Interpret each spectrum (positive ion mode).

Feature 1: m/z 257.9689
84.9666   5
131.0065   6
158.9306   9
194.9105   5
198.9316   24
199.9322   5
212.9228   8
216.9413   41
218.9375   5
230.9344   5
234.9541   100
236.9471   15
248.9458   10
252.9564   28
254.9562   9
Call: Likely inorganic or metal-containing ion. Estimated probability 0.80. tR 203 s.

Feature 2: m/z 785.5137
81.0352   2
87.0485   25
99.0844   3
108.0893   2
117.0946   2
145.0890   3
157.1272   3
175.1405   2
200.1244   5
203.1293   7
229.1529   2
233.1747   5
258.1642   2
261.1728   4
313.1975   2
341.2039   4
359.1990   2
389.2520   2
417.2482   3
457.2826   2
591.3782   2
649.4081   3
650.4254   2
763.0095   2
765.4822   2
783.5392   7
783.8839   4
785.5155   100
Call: Ion formula probably C41H74N2O10P+. A better scan would help confirm this. tR 590 s.

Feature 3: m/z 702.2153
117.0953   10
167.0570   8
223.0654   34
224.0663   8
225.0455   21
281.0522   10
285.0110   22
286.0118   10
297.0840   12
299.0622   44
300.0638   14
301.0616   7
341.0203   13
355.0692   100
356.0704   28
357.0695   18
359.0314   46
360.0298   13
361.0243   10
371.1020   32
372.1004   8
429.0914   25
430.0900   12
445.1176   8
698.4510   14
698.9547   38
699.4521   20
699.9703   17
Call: Likely siloxane background ion. Estimated probability 0.95. tR 572 s.

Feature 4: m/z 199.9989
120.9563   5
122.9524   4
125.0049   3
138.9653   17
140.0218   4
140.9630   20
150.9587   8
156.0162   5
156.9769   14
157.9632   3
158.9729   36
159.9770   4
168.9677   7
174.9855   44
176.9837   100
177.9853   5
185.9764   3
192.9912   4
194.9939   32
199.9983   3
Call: Likely inorganic or metal-containing ion. Estimated probability 0.80. tR 206 s.

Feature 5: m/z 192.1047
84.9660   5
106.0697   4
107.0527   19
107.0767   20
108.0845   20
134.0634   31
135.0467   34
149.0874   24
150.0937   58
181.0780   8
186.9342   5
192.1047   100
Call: Ion formula probably C11H14NO2+. A better scan would help confirm this. tR 186 s.

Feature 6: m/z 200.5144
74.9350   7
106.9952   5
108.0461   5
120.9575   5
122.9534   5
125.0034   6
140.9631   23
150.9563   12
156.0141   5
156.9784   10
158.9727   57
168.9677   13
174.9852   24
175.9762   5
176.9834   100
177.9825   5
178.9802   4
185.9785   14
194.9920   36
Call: Likely inorganic or metal-containing ion. Estimated probability 0.80. tR 208 s.

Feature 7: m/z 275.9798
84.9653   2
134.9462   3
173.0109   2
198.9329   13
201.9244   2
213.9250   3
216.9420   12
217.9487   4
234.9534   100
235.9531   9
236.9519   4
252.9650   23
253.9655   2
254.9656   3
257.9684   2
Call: Likely inorganic or metal-containing ion. Estimated probability 0.80. tR 200 s.

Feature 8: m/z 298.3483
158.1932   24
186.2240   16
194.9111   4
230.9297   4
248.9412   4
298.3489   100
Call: The ion is C20H44N+. tR 409 s.

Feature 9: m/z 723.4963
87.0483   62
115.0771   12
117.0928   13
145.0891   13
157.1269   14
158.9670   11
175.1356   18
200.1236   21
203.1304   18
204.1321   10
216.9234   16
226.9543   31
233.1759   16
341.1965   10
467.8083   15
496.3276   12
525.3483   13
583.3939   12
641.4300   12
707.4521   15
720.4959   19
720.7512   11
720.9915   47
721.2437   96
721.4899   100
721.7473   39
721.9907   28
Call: No formula scored well. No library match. tR 694 s.

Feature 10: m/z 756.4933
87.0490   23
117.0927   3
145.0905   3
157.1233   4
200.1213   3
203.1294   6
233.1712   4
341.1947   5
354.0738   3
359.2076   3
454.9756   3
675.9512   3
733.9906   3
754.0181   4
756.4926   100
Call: Ion formula probably C40H70NO12+. tR 585 s.

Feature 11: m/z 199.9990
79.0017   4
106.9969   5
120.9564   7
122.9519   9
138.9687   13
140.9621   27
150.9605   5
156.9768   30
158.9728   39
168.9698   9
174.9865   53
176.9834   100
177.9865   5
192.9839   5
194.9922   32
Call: Likely inorganic or metal-containing ion. Estimated probability 0.80. tR 227 s.

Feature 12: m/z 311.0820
92.0533   22 C3H10NS+
93.0586   2
108.0479   41 C3H10NOS+
109.0508   2
110.0635   2
125.0620   3
127.0534   3
141.0565   4 C7H9O3+ (loss of C5H6N4OS)
154.0640   12
155.0715   9 C8H11O3+ (loss of C4H4N4OS)
156.0143   44
156.0796   100
157.0170   2
157.0825   6
173.0610   9
218.0251   9 C6H8N3O4S+ (loss of C6H7N)
230.0820   5
245.1046   12 C12H13N4O2+ (loss of H2O2S)
311.0817   18 C12H15N4O4S+ (precursor)
Call: [M+H]+ of C12H14N4O4S, probably Sulfadimethoxine, COc1cc(NS(=O)(=O)c2ccc(N)cc2)nc(OC)n1. Likely class: Benzene and substituted derivatives. Estimated probability 0.79. tR 249 s.
Possible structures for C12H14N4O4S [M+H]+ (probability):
Sulfadimethoxine, COc1cc(NS(=O)(=O)c2ccc(N)cc2)nc(OC)n1 (0.79)
sulphamoprine, COc1cc(OC)nc(NS(=O)(=O)c2ccc(N)cc2)n1 (0.09)
Sulfadoxine, COc1ncnc(NS(=O)(=O)c2ccc(N)cc2)c1OC (0.05)
something else (0.07)

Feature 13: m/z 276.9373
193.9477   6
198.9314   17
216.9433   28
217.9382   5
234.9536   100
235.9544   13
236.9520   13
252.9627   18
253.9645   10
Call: Likely inorganic or metal-containing ion. Estimated probability 0.80. tR 252 s.

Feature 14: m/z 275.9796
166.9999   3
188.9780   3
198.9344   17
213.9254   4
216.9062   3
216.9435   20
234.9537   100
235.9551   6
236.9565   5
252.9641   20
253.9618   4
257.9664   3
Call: Likely inorganic or metal-containing ion. Estimated probability 0.80. tR 243 s.

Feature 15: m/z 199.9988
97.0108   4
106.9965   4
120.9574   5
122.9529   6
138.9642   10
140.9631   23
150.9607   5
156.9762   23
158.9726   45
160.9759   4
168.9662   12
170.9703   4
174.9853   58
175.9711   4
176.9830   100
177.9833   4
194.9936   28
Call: Likely inorganic or metal-containing ion. Estimated probability 0.80. tR 250 s.

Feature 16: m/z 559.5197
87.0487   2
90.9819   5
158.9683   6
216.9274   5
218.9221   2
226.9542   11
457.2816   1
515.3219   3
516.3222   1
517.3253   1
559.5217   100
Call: Likely inorganic or metal-containing ion. Estimated probability 0.80. tR 688 s.

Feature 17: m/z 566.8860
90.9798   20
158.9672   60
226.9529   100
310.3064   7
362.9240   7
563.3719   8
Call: Likely inorganic or metal-containing ion. Estimated probability 0.80. tR 704 s.

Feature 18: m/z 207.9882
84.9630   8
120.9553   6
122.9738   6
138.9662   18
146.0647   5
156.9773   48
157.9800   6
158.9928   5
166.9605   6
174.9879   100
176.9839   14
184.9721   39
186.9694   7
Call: Likely inorganic or metal-containing ion. Estimated probability 0.80. tR 203 s.

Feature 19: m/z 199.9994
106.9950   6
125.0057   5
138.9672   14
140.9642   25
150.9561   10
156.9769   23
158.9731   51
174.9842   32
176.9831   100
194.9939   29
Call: Likely inorganic or metal-containing ion. Estimated probability 0.80. tR 281 s.

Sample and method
Mass spectrometer: impact
Run type: blank
Method: LC-MS C18 positive ESI, maXis Impact
Accession: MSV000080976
